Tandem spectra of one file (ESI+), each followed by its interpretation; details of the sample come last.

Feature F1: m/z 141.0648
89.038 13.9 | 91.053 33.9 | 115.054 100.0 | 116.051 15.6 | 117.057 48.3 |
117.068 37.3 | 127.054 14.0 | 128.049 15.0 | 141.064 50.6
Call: Fragments with one fitting formula: 91.053 C7H7+. Possible markers: 91.053 (benzyl or tropylium). No confident formula. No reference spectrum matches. Retention 2.0 min.

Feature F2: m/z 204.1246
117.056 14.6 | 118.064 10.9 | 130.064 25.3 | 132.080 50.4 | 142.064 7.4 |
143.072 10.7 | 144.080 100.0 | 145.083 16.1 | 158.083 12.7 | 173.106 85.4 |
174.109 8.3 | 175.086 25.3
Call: Best ion formula, uncertain: C10H14N5+. Retention 2.6 min.

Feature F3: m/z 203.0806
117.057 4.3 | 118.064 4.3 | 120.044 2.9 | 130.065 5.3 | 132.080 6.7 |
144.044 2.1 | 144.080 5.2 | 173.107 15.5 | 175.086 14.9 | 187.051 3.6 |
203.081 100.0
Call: C11H11N2O2+; most likely C11H10N2O2 as [M+H]+. No structure assigned. Retention 3.1 min.
Assigned peaks: 203.081: C11H11N2O2+ (precursor) | 187.051: C10H7N2O2+ (loss of CH4) | 175.086: C10H11N2O+ (loss of CO) | 144.080: C10H10N+ (loss of CHNO2) | 144.044: C9H6NO+ (loss of C2H5NO) | 132.080: C9H10N+ (loss of C2HNO2) | 130.065: C9H8N+ (loss of C2H3NO2) | 120.044: C7H6NO+ (loss of C4H5NO) | 118.064: C8H8N+ (loss of C3H3NO2) | 117.057: C8H7N+•

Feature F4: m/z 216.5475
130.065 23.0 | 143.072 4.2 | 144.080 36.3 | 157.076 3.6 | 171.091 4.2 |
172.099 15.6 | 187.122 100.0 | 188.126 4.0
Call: No confident formula. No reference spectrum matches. Retention 3.6 min.

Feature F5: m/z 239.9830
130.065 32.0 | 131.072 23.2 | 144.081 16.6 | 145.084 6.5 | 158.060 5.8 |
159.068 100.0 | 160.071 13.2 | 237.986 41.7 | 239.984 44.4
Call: No confident formula. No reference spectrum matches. Retention 3.6 min.

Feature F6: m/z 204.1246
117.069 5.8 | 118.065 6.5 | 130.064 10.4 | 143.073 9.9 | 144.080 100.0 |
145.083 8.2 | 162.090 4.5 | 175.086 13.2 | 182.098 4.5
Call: Best ion formula, uncertain: C10H14N5+. Retention 3.7 min.

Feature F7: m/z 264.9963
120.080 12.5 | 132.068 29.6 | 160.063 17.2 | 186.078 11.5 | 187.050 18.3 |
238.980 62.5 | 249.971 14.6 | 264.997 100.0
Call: Ranked ion formulas (unconfirmed): C11H10BrN2O+ (score 0.83, explains 75%). Top candidate: [M+H]+ of C11H9BrN2O. If C11H10BrN2O+: peaks explained: 238.980 C9H8BrN2O+, 120.080 C8H10N+. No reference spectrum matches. Retention 4.0 min.

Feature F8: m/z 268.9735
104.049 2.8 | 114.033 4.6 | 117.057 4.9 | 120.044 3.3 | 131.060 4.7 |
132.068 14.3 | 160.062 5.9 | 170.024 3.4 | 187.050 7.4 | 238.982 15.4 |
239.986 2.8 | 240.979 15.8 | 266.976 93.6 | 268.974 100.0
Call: Losses from the precursor: CO to 240.979. No confident formula. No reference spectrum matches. Retention 4.0 min.

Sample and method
Organism or sample type: Smenospongia (sponge)
Study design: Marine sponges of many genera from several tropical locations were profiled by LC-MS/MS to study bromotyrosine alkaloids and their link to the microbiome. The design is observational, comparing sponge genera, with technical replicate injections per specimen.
This injection: extract: dichloromethane-methanol (1:1); setting: Florida Keys; material: frozen sponge tissue; method: C18 reversed phase, positive ESI, Bruker ImpactII Qq-TOF
Data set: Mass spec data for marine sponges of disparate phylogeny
